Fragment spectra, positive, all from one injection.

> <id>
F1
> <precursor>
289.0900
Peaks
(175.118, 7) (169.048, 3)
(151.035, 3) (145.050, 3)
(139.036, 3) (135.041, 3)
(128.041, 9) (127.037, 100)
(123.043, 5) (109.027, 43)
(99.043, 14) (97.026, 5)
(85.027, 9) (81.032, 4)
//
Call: Ion formula C12H17O8+; adduct and structure open. This scan alone may not settle the call. Much of the strong signal is not assigned to this ion. Retention time: 0.3 min.

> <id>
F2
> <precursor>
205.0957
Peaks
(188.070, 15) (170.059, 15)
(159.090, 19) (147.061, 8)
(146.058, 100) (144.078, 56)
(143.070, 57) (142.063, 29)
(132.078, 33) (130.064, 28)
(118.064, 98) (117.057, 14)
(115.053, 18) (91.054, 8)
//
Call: Best ion formula, uncertain: C9H14N2NaO2+. This ion alone may not settle the call. Retention time: 1.0 min.
Fragment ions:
m/z 91.054 C7H7+
m/z 117.057 C8H7N+•
m/z 118.064 C6H9NNa+ (loss of C3H5NO2)
m/z 130.064 C7H9NNa+ (loss of C2H5NO2)
m/z 132.078 C7H11NNa+ (loss of C2H3NO2)
m/z 142.063 C8H9NNa+ (loss of CH5NO2)
m/z 143.070 C8H10NNa+•
m/z 144.078 C8H11NNa+ (loss of CH3NO2)
m/z 146.058 C7H9NNaO+ (loss of C2H5NO)

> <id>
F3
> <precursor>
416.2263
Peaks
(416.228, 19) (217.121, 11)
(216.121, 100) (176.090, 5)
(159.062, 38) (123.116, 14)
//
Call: Best ion formula, uncertain: C20H34NO8+. This scan alone may not settle the call. Much of the strong signal is not assigned to this ion. Retention time: 3.4 min.

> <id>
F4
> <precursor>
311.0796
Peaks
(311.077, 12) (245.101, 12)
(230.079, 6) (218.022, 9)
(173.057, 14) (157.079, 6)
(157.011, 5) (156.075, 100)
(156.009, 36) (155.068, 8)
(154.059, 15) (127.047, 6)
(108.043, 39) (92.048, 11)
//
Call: [M+H]+ of C12H14N4O4S, probably Sulfadimethoxine, COc1cc(NS(=O)(=O)c2ccc(N)cc2)nc(OC)n1. Retention time: 4.4 min.

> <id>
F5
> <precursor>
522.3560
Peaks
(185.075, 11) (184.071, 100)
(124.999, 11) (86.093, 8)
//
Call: Ion formula C26H53NO7P+; adduct and structure open. This scan alone may not settle the call. Retention time: 7.1 min.

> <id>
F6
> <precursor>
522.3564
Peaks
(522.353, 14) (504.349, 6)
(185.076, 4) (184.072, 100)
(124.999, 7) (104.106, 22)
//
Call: Ion formula C26H53NO7P+; adduct and structure open. This scan alone may not settle the call. Retention time: 7.2 min.

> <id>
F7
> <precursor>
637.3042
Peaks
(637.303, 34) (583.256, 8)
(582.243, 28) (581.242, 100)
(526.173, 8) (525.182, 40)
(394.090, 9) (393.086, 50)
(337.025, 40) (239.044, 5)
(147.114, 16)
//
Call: Best ion formula, uncertain: C33H51O8P2+. Retention time: 8.8 min.
Fragment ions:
m/z 239.044 C4H17O7P2+
m/z 393.086 C15H23O8P2+
m/z 525.182 C25H35O8P2+
m/z 581.242 C29H43O8P2+ (loss of C4H8)
m/z 583.256 C29H45O8P2+ (loss of C4H6)
m/z 637.303 C33H51O8P2+ precursor
Ranked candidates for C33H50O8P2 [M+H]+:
CC(C)(C)c1ccc(OP2(=O)OCC3(CO2)COP(=O)(Oc2ccc(C(C)(C)C)cc2C(C)(C)C)OC3)c(C(C)(C)C)c1 (0.47)
not listed (0.53)

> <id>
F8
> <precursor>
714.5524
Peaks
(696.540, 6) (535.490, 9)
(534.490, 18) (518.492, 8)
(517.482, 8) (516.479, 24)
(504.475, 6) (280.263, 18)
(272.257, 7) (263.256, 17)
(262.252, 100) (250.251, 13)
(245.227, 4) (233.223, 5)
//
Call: Tentatively the lipid HexCer 34:2;O3 (C40H75NO9, [M+H]+). Retention time: 9.9 min.
Fragment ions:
m/z 262.252 C18H32N+
m/z 272.257 C16H34NO2+
m/z 280.263 C18H34NO+
m/z 504.475 C33H62NO2+
m/z 516.479 C34H62NO2+
m/z 518.492 C34H64NO2+
m/z 534.490 C34H64NO3+
m/z 535.490 C38H63O+
m/z 696.540 C40H74NO8+ (loss of H2O)

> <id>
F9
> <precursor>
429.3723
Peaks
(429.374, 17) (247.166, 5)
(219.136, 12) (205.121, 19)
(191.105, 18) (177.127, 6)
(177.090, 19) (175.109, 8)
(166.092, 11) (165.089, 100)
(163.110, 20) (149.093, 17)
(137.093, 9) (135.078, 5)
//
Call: Ion formula C29H49O2+; adduct and structure open. This scan alone may not settle the call. Much of the strong signal is not assigned to this ion. Retention time: 10.5 min.

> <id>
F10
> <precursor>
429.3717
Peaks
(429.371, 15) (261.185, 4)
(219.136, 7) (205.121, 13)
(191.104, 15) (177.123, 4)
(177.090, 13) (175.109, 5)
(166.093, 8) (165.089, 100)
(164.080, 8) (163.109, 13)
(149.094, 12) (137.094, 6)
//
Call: Ion formula C29H49O2+; adduct and structure open. This scan alone may not settle the call. Much of the strong signal is not assigned to this ion. Retention time: 11.1 min.

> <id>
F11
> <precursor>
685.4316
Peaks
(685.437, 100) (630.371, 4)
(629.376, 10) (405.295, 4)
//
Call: Best ion formula, uncertain: C42H63NaO4P+. This ion alone may not settle the call. Retention time: 11.4 min.
Fragment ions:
m/z 629.376 C38H55NaO4P+ (loss of C4H8)
m/z 685.437 C42H63NaO4P+ precursor

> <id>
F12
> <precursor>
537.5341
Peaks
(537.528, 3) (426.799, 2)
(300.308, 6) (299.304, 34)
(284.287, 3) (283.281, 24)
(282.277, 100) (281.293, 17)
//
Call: [M+H]+ of C34H68N2O2; a weak lead is N-[2-(hexadecanoylamino)ethyl]hexadecanamide, CCCCCCCCCCCCCCCC(=O)NCCNC(=O)CCCCCCCCCCCCCCC or something close to it. This scan alone may not settle the call. Retention time: 11.9 min.
Fragment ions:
m/z 282.277 C18H36NO+
m/z 299.304 C18H39N2O+
Ranked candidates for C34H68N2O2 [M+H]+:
N-[2-(hexadecanoylamino)ethyl]hexadecanamide, CCCCCCCCCCCCCCCC(=O)NCCNC(=O)CCCCCCCCCCCCCCC (0.59)
not listed (0.41)

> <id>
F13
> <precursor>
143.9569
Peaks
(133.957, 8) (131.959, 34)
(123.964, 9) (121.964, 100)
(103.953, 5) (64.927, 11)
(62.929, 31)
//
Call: Reads as inorganic or metal-containing ion. Retention time: 12.4 min.

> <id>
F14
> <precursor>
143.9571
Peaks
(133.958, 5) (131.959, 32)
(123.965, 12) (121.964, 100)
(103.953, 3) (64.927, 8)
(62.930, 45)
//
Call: Reads as inorganic or metal-containing ion. Retention time: 12.9 min.

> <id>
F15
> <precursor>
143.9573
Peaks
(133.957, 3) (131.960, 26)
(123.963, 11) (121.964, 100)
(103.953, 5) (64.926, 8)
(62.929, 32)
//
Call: Reads as inorganic or metal-containing ion. Retention time: 12.9 min.

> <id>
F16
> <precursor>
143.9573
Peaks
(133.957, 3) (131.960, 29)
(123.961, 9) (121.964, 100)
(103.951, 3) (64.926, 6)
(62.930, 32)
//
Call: Reads as inorganic or metal-containing ion. Retention time: 13.0 min.

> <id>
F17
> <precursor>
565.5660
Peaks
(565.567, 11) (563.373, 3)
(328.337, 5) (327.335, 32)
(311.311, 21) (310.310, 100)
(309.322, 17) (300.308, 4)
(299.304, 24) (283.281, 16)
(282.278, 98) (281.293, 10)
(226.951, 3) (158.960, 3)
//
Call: [M+H]+ of C36H72N2O2; a weak lead is N-[2-(hexadecanoylamino)ethyl]octadecanamide, CCCCCCCCCCCCCCCCCC(=O)NCCNC(=O)CCCCCCCCCCCCCCC or something close to it. Likely class: Fatty Acyls. Retention time: 13.1 min.
Fragment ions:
m/z 282.278 C18H36NO+
m/z 299.304 C18H39N2O+
m/z 310.310 C20H40NO+
m/z 327.335 C20H43N2O+
m/z 565.567 C36H73N2O2+ precursor
Ranked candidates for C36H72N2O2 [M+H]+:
N-[2-(hexadecanoylamino)ethyl]octadecanamide, CCCCCCCCCCCCCCCCCC(=O)NCCNC(=O)CCCCCCCCCCCCCCC (0.64)
not listed (0.36)

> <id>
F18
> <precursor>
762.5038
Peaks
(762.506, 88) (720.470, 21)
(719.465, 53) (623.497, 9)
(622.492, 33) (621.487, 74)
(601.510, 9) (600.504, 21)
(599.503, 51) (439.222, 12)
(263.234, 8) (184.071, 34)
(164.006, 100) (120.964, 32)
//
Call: Ion formula C41H74NNaO8P+; adduct and structure open. Likely class: Glycerophospholipids. Retention time: 13.1 min.
Fragment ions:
m/z 263.234 C16H32NaO+
m/z 719.465 C39H69NaO8P+ (loss of C2H5N)
m/z 762.506 C41H74NNaO8P+ precursor

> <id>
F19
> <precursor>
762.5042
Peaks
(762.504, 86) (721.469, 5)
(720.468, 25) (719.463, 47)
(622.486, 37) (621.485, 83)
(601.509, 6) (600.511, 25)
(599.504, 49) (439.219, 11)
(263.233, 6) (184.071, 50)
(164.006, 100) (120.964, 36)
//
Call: Ion formula C41H74NNaO8P+; adduct and structure open. Retention time: 13.1 min.
Fragment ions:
m/z 263.233 C16H32NaO+
m/z 621.485 C39H66NaO4+
m/z 719.463 C39H69NaO8P+ (loss of C2H5N)
m/z 720.468 C39H70NaO8P+•
m/z 762.504 C41H74NNaO8P+ precursor

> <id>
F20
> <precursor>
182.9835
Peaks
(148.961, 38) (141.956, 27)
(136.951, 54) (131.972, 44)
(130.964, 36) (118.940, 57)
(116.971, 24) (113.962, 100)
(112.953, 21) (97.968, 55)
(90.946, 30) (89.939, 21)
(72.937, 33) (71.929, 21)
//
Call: Reads as inorganic or metal-containing ion. Retention time: 13.4 min.

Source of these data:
Source given for the study: food metagenome
Acquired on: maXis
Setting: liquid
Material: beverage
Food category: beverage_nonalcoholic
Extract: ethanol-water (9:1)
Method: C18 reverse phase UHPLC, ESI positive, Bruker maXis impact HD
Data set: GFOP - Food - Beverage - Data set 1
MassIVE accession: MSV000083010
